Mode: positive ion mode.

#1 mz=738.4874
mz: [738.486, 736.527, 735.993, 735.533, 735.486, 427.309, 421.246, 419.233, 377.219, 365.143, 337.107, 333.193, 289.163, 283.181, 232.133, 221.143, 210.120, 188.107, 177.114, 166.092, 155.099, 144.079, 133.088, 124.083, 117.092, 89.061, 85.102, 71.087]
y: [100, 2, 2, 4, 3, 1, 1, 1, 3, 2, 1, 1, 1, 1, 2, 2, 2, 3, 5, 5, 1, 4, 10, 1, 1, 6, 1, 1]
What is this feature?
By mass alone: 89.061 C4H9O2+, 85.102 C6H13+, 71.087 C5H11+. Commonly read as 89.061 (polyethylene glycol unit), though other structures fit. Elutes at 498 s.

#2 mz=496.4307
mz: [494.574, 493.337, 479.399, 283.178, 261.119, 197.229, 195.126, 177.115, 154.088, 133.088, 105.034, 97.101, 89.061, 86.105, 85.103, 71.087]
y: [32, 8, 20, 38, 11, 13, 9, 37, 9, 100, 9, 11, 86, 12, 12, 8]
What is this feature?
Mass differences fit NH3 to 479.399. By mass alone: 97.101 C7H13+, 89.061 C4H9O2+, 85.103 C6H13+, 71.087 C5H11+. Commonly read as 89.061 (polyethylene glycol unit), though other structures fit. Elutes at 473 s.

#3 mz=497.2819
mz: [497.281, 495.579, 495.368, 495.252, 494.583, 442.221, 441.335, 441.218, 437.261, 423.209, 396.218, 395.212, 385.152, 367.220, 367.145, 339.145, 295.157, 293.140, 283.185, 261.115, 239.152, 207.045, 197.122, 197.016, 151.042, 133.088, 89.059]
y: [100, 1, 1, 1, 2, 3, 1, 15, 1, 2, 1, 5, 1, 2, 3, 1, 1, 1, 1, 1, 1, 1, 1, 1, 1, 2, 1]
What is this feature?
Mass differences fit C4H8 to 441.218. By mass alone: 89.059 C4H9O2+. Elutes at 463 s.

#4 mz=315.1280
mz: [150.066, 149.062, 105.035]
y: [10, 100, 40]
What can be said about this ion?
Formula candidates: C16H19N4OS+ (score 0.36, explains 95%). Elutes at 476 s.

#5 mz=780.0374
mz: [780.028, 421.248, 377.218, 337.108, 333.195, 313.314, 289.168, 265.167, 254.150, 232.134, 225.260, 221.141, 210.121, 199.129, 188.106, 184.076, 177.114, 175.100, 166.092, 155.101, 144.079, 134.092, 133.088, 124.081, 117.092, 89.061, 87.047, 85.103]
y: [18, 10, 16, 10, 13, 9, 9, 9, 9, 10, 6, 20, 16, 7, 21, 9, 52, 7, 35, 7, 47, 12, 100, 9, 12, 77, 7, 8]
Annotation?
By mass alone: 117.092 C6H13O2+, 89.061 C4H9O2+, 85.103 C6H13+. Commonly read as 89.061 (polyethylene glycol unit), though other structures fit. Elutes at 497 s.

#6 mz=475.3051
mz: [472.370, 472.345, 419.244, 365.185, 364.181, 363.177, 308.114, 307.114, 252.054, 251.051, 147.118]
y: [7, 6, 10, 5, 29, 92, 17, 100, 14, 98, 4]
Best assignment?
Formula candidates: C28H43O6+ (score 0.37, explains 61%). Elutes at 489 s.

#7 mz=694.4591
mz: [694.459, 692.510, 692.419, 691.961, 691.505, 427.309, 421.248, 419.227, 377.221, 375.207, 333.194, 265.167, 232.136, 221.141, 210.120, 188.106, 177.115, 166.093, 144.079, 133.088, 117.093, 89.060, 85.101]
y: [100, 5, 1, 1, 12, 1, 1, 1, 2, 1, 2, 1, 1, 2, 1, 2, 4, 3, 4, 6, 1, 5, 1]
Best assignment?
By mass alone: 89.060 C4H9O2+, 85.101 C6H13+. Commonly read as 89.060 (polyethylene glycol unit), though other structures fit. Elutes at 502 s.

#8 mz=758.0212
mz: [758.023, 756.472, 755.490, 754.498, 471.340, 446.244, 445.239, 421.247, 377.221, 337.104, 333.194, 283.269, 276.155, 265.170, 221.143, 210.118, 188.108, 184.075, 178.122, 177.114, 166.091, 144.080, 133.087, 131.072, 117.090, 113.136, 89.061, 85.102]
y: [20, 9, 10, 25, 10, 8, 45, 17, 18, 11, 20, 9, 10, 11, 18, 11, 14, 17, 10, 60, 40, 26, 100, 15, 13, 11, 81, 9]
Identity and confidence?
By mass alone: 89.061 C4H9O2+, 85.102 C6H13+. Commonly read as 89.061 (polyethylene glycol unit), though other structures fit. Elutes at 499 s.

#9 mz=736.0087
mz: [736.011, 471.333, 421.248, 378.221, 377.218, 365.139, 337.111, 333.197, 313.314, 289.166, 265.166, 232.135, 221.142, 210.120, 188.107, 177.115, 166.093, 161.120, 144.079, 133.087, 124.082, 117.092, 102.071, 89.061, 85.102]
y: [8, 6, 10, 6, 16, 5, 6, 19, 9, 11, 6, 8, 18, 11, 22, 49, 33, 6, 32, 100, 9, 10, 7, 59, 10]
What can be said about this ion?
By mass alone: 117.092 C6H13O2+, 89.061 C4H9O2+, 85.102 C6H13+. Commonly read as 89.061 (polyethylene glycol unit), though other structures fit. Elutes at 499 s.

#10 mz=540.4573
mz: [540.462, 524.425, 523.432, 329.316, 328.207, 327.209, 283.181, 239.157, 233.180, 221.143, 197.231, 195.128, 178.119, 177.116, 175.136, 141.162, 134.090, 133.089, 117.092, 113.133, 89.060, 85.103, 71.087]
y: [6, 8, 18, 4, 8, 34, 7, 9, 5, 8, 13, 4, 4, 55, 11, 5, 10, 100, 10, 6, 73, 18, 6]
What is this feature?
Ion formula probably C32H62NO5+. A better scan would help confirm this. Estimated probability 0.67. Elutes at 472 s.
Assigned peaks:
  85.103 C6H13+
  113.133 C8H17+
  117.092 C6H13O2+
  141.162 C10H21+
  328.207 C17H30NO5+
  523.432 C32H59O5+ loss of NH3
  524.425 C31H58NO5+ loss of CH4
  540.462 precursor

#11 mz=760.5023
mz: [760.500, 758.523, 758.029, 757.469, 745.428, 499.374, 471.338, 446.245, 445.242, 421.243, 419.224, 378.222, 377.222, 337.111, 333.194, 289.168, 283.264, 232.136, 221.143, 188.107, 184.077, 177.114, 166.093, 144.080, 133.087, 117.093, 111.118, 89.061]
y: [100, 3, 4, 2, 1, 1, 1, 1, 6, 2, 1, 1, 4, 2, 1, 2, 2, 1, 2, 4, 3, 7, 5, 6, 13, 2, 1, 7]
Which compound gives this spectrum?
By mass alone: 111.118 C8H15+, 89.061 C4H9O2+. Commonly read as 89.061 (polyethylene glycol unit), though other structures fit. Elutes at 499 s.

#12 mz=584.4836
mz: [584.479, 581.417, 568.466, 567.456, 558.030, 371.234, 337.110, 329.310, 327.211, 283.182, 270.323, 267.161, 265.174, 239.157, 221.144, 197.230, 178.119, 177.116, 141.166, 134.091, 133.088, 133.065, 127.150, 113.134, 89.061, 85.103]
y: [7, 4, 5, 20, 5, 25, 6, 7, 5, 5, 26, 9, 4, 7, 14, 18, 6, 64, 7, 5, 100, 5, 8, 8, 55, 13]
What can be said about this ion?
Mass differences fit NH3 to 567.456. By mass alone: 113.134 C8H17+, 89.061 C4H9O2+. Commonly read as 89.061 (polyethylene glycol unit), though other structures fit. Elutes at 471 s.

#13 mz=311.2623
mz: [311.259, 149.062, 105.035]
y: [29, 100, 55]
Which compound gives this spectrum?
Ion formula probably C19H35O3+. This ion alone may not settle the call. Some main peaks are unassigned, so the spectrum may be mixed. Elutes at 461 s.

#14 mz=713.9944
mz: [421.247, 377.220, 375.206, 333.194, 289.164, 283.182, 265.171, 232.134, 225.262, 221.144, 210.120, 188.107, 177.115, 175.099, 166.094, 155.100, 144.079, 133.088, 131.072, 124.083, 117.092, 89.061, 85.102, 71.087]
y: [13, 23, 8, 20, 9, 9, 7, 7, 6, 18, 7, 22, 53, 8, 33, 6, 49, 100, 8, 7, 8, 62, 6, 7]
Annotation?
By mass alone: 89.061 C4H9O2+, 85.102 C6H13+, 71.087 C5H11+. Commonly read as 89.061 (polyethylene glycol unit), though other structures fit. Elutes at 500 s.

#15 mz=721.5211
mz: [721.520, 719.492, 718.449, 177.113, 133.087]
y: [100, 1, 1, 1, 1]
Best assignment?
Ion formula probably C40H74NaO9+. This ion alone may not settle the call. Estimated probability 0.73. Elutes at 467 s.

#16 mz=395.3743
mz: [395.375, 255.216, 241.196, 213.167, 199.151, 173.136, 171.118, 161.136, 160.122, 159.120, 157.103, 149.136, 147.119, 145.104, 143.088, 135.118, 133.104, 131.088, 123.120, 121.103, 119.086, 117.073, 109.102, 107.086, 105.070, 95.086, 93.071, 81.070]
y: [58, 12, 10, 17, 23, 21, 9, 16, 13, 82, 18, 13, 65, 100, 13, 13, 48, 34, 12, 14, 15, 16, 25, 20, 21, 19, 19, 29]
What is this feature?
By mass alone: 109.102 C8H13+, 107.086 C8H11+, 95.086 C7H11+, 93.071 C7H9+, 81.070 C6H9+. Elutes at 475 s.

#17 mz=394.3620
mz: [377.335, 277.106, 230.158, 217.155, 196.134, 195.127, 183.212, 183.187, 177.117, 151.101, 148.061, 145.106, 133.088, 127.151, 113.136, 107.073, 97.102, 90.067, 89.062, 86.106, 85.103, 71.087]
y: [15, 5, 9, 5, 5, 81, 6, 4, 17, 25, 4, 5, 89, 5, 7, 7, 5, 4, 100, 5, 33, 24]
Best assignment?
Mass differences fit NH3 to 377.335. By mass alone: 85.103 C6H13+, 71.087 C5H11+. Elutes at 453 s.

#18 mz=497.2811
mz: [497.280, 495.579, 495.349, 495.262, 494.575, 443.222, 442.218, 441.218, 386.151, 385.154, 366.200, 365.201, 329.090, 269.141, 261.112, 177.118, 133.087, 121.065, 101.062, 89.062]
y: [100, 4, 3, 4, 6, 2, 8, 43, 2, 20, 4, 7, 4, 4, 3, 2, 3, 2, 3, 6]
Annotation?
Tentatively bis(2,4-ditert-butylphenyl) hydrogen phosphate, CC(C)(C)c1ccc(OP(=O)(O)Oc2ccc(C(C)(C)C)cc2C(C)(C)C)c(C(C)(C)C)c1 (C28H43O4P, [M+Na]+). Likely class: Organic phosphoric acids and derivatives. This ion alone may not settle the call. Estimated probability 0.54. Elutes at 485 s.
Assigned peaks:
  121.065 C8H9O+
  329.090 C16H19NaO4P+ loss of C12H24
  385.154 C20H27NaO4P+ loss of C8H16
  441.218 C24H35NaO4P+ loss of C4H8
  497.280 precursor

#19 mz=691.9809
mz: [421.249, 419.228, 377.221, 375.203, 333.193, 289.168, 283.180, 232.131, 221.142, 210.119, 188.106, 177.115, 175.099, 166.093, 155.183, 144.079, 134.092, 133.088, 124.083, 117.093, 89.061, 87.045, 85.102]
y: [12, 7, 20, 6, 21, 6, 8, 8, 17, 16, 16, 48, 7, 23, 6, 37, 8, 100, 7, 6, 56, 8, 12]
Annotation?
By mass alone: 89.061 C4H9O2+, 87.045 C4H7O2+, 85.102 C6H13+. Commonly read as 89.061 (polyethylene glycol unit), though other structures fit. Elutes at 502 s.

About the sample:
Source: Homo sapiens
Mass spectrometer: maXis
Preparation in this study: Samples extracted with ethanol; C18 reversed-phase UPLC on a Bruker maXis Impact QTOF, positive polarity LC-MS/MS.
Method: C18 RP-UPLC maXis Impact positive mode
Material: oral cavity swab
Clinical group: healthy late preterm infant
Tags: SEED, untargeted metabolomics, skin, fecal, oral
